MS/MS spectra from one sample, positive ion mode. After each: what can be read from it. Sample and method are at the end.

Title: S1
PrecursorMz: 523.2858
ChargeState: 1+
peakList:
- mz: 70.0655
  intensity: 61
  assignment: "C4H8N+"
- mz: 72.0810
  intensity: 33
  assignment: "C4H10N+"
- mz: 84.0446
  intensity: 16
  assignment: "C4H6NO+"
- mz: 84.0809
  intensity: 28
  assignment: "C5H10N+"
- mz: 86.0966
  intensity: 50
  assignment: "C5H12N+"
- mz: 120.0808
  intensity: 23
  assignment: "C8H10N+"
- mz: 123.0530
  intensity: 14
  assignment: "C4H8N2NaO+"
- mz: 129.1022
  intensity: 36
  assignment: "C6H13N2O+"
- mz: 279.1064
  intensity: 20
  assignment: "C10H16N4NaO4+"
- mz: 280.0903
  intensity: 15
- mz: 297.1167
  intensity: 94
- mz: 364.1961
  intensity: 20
  assignment: "C15H27N5NaO4+"
- mz: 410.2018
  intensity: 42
  assignment: "C16H29N5NaO6+"
- mz: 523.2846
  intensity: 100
  assignment: "precursor"
ID: Tentative composition C22H40N6NaO7+. Another ion of the same compound would help confirm this. Retention time: 2.5 min.

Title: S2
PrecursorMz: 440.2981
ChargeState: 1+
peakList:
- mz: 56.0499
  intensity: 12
  assignment: "C3H6N+"
- mz: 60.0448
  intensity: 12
  assignment: "C2H6NO+"
- mz: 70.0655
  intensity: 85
  assignment: "C4H8N+"
- mz: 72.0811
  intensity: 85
  assignment: "C4H10N+"
- mz: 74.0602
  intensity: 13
  assignment: "C3H8NO+"
- mz: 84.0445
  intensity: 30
  assignment: "C4H6NO+"
- mz: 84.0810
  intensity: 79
  assignment: "C5H10N+"
- mz: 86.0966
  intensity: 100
  assignment: "C5H12N+"
- mz: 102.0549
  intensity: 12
  assignment: "C4H8NO2+"
- mz: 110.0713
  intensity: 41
  assignment: "C5H8N3+"
- mz: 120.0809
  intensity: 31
  assignment: "C8H10N+"
- mz: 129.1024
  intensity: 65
  assignment: "C6H13N2O+"
- mz: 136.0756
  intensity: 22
  assignment: "C8H10NO+"
- mz: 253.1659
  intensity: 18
  assignment: "C12H21N4O2+"
ID: Tentative composition C20H38N7O4+. Another ion of the same compound would help confirm this. Retention time: 2.5 min.

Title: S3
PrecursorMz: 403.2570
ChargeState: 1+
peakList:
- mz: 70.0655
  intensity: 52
  assignment: "C4H8N+"
- mz: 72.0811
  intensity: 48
  assignment: "C4H10N+"
- mz: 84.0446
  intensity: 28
  assignment: "C4H6NO+"
- mz: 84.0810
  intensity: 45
  assignment: "C5H10N+"
- mz: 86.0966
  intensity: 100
  assignment: "C5H12N+"
- mz: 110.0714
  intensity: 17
  assignment: "C5H8N3+"
- mz: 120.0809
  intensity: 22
  assignment: "C8H10N+"
- mz: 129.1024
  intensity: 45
  assignment: "C6H13N2O+"
- mz: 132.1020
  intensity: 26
  assignment: "C6H14NO2+"
- mz: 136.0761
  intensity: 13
  assignment: "C8H10NO+"
- mz: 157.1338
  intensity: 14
  assignment: "C8H17N2O+"
- mz: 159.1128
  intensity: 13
  assignment: "C7H15N2O2+"
- mz: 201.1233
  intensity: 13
  assignment: "C9H17N2O3+"
- mz: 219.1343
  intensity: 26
  assignment: "C9H19N2O4+"
ID: Likely formula C18H34N4O6 ([M+H]+, ion C18H35N4O6+). Likely class: Polypeptides. Retention time: 2.5 min.

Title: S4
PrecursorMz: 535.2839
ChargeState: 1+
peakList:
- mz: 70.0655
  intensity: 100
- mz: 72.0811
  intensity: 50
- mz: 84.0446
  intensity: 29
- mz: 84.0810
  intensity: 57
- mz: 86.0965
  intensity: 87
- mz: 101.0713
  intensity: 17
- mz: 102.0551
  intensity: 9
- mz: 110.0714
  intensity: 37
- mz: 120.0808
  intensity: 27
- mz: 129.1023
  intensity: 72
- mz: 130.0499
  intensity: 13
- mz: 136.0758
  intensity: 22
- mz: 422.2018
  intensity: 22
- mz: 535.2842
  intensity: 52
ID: Small ions: 136.0758 C8H10NO+, 130.0499 C5H8NO3+, 129.1023 C6H13N2O+, 120.0808 C8H10N+, 110.0714 C5H8N3+, 102.0551 C4H8NO2+, 101.0713 C4H9N2O+, 86.0965 C5H12N+, 84.0810 C5H10N+, 84.0446 C4H6NO+, 72.0811 C4H10N+, 70.0655 C4H8N+. Formula: undetermined. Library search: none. Retention time: 2.5 min.

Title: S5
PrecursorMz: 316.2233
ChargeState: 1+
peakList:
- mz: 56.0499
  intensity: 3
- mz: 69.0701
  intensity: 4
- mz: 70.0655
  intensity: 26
  assignment: "C4H8N+"
- mz: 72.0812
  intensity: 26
  assignment: "C4H10N+"
- mz: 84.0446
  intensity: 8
  assignment: "C4H6NO+"
- mz: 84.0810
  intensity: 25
  assignment: "C5H10N+"
- mz: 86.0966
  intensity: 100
  assignment: "C5H12N+"
- mz: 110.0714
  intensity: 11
  assignment: "C5H8N3+"
- mz: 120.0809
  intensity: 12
  assignment: "C8H10N+"
- mz: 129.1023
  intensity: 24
  assignment: "C6H13N2O+"
- mz: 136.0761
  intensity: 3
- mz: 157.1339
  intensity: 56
  assignment: "C8H17N2O+"
- mz: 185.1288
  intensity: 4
  assignment: "C9H17N2O2+"
ID: Tentatively Ala-Leu-Ile, CCC(C)C(NC(=O)C(CC(C)C)NC(=O)C(C)N)C(=O)O or a related isomer (C15H29N3O4, [M+H]+). Retention time: 2.5 min.

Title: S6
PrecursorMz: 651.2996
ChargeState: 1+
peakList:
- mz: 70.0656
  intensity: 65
  assignment: "C4H8N+"
- mz: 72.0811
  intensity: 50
  assignment: "C4H10N+"
- mz: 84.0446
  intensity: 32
  assignment: "C4H6NO+"
- mz: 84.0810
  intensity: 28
  assignment: "C5H10N+"
- mz: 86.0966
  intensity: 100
  assignment: "C5H12N+"
- mz: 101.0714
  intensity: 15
  assignment: "C4H9N2O+"
- mz: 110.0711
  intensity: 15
  assignment: "C5H8N3+"
- mz: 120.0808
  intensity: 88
  assignment: "C8H10N+"
- mz: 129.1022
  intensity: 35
  assignment: "C6H13N2O+"
- mz: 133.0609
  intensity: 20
  assignment: "C4H9N2O3+"
- mz: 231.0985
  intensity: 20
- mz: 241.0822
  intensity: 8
  assignment: "C10H13N2O5+"
- mz: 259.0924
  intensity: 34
  assignment: "C10H15N2O6+"
- mz: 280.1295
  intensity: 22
  assignment: "C13H18N3O4+"
ID: Tentative composition C29H43N6O11+. Another ion of the same compound would help confirm this. Retention time: 2.5 min.

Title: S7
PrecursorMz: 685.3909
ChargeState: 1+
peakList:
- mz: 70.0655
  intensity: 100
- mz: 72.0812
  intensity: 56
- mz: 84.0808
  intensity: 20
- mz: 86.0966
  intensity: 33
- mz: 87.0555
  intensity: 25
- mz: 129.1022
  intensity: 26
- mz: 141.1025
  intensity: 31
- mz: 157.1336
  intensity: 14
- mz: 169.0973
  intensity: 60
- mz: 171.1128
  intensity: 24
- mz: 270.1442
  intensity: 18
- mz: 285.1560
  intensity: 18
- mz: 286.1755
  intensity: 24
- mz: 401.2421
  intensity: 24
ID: Small ions: 169.0973 C8H13N2O2+, 157.1336 C8H17N2O+, 141.1025 C7H13N2O+, 129.1022 C6H13N2O+, 87.0555 C3H7N2O+, 86.0966 C5H12N+, 84.0808 C5H10N+, 72.0812 C4H10N+, 70.0655 C4H8N+. Formula: undetermined. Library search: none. Retention time: 2.5 min.

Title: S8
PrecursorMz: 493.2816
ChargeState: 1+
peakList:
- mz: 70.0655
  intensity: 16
  assignment: "C4H8N+"
- mz: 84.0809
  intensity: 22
  assignment: "C5H10N+"
- mz: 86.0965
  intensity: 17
  assignment: "C5H12N+"
- mz: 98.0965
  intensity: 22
  assignment: "C6H12N+"
- mz: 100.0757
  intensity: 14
  assignment: "C5H10NO+"
- mz: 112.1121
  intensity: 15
  assignment: "C7H14N+"
- mz: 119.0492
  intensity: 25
  assignment: "C8H7O+"
- mz: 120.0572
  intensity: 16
  assignment: "C8H8O+•"
- mz: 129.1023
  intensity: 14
  assignment: "C6H13N2O+"
- mz: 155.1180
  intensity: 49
  assignment: "C8H15N2O+"
- mz: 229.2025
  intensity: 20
  assignment: "C11H25N4O+"
- mz: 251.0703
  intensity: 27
  assignment: "C16H11O3+"
- mz: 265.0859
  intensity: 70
  assignment: "C17H13O3+"
- mz: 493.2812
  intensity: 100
  assignment: "precursor"
ID: Tentatively O=C1C2c3cc(ccc3OC2c2ccc(O)cc2)C2CC(O)=NCCCN1CCCCNCCCN2 or a related isomer (C28H36N4O4, [M+H]+). Retention time: 2.6 min.
Possible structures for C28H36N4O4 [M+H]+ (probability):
- O=C1C2c3cc(ccc3OC2c2ccc(O)cc2)C2CC(O)=NCCCN1CCCCNCCCN2: 0.37
- O=C1CC2NCCCNCCCCN(CCCN1)C(=O)C=Cc1ccc(O)c(c1)Oc1ccc2cc1: 0.06
- O=C1CC2NCCCCNCCCN(CCCN1)C(=O)C1c3cc2ccc3OC1c1ccc(O)cc1: 0.04
- O=C1CC2NCCCNCCCCN(CCCN1)C(=O)C1c3c(cccc32)OC1c1ccc(O)cc1: 0.04
- not listed: 0.49

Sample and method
Source: Mus musculus
MS platform: Q Exactive
Sample: method: reverse phase C18, positive ESI, Q Exactive; material: stomach; extract: methanol-water (1:1)
Data set: ABX 3D Mouse Plates 1-16
